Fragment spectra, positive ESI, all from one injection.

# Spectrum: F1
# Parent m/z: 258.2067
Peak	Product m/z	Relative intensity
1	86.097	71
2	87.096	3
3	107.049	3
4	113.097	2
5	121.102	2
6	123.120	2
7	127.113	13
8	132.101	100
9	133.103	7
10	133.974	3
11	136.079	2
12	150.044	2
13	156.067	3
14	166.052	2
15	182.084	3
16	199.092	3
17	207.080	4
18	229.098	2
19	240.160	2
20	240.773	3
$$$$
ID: Likely formula C14H27NO3 ([M+H]+, ion C14H28NO3+). Class: Carboxylic acids and derivatives. A better scan would help confirm this. Eluted at 3.8 min.
Peak formulas, by exact mass: 86.097 C5H12N+ loss of C9H16O3; 132.101 C6H14NO2+ loss of C8H14O
Chance of each structure for C14H27NO3 [M+H]+: Leu-C8:0, CCCCCCCC(=O)NC(CC(C)C)C(=O)O (34%); 3-methyl-2-(octanoylamino)pentanoic acid, CCCCCCCC(=O)NC(C(=O)O)C(C)CC (in silico) (4%); not listed (62%)

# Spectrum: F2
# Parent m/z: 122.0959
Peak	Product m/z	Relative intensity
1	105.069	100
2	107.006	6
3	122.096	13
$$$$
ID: Ion formula C8H12N+; adduct and structure open. A better scan would help confirm this. Eluted at 4.0 min.
Peak formulas, by exact mass: 105.069 C8H9+ loss of NH3; 122.096 C8H12N+ (precursor)

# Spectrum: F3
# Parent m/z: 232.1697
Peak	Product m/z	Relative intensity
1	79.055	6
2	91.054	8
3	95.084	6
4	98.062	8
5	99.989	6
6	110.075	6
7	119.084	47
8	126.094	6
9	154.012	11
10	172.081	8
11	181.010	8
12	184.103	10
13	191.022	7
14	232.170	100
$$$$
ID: Tentative composition C15H22NO+. Eluted at 3.7 min.

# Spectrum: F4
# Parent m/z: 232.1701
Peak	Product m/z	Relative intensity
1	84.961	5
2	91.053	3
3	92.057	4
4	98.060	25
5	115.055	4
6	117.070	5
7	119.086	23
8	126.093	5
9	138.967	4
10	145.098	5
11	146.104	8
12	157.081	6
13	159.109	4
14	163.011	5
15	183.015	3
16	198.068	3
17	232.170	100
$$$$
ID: Likely formula C15H21NO ([M+H]+, ion C15H22NO+). Eluted at 3.7 min.
Peak formulas, by exact mass: 91.053 C7H7+ loss of C8H15NO; 98.060 C5H8NO+ loss of C10H14; 115.055 C9H7+ loss of C6H15NO; 117.070 C9H9+ loss of C6H13NO; 119.086 C9H11+ loss of C6H11NO; 232.170 C15H22NO+ (precursor)

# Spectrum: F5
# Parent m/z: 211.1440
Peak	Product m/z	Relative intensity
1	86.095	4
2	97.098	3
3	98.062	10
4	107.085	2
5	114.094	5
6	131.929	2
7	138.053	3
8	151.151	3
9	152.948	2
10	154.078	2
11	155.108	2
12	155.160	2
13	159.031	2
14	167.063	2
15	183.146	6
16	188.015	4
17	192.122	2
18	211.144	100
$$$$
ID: Ion formula C11H19N2O2+; adduct and structure open. Eluted at 4.0 min.

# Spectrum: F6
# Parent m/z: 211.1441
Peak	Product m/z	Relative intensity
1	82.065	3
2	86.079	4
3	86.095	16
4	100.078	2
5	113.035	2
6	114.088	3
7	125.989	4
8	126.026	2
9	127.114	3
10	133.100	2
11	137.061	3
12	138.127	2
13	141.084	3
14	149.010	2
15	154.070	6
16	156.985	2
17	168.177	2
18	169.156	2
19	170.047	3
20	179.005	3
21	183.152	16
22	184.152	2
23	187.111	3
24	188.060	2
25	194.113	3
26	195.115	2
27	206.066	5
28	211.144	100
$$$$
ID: Likely formula C11H18N2O2 ([M+H]+, ion C11H19N2O2+). Eluted at 3.7 min.

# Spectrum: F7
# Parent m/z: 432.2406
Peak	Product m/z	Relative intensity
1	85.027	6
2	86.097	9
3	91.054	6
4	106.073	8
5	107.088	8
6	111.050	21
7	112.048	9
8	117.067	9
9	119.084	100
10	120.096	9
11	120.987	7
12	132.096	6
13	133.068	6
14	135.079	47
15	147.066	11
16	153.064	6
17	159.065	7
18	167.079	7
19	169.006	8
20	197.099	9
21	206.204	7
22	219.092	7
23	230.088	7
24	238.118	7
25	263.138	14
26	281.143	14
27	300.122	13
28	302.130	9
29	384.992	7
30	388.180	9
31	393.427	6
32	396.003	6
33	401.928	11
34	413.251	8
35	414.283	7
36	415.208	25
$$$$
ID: Tentative composition C25H30N5O2+. Eluted at 4.0 min.
Peak formulas, by exact mass: 86.097 C5H12N+; 91.054 C7H7+; 119.084 C9H11+; 147.066 C7H7N4+; 219.092 C15H11N2+; 263.138 C12H17N5O2+•; 300.122 C18H14N5+ loss of C7H16O2

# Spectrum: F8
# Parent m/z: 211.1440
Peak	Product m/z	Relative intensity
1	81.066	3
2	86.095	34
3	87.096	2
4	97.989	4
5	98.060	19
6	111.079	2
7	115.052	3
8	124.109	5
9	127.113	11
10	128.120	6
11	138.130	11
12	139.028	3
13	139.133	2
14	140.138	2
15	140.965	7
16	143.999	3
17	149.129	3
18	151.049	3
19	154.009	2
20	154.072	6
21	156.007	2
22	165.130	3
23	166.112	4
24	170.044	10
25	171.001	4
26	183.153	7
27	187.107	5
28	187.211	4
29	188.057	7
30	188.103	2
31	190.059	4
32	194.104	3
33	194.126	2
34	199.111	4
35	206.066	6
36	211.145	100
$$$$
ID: Likely formula C11H18N2O2 ([M+H]+, ion C11H19N2O2+). Eluted at 3.8 min.

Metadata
MS platform: maXis
Method: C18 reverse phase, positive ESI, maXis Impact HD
Run type: blank
Title: HMP cultures full set
Tags: bacteria, cultures, gut
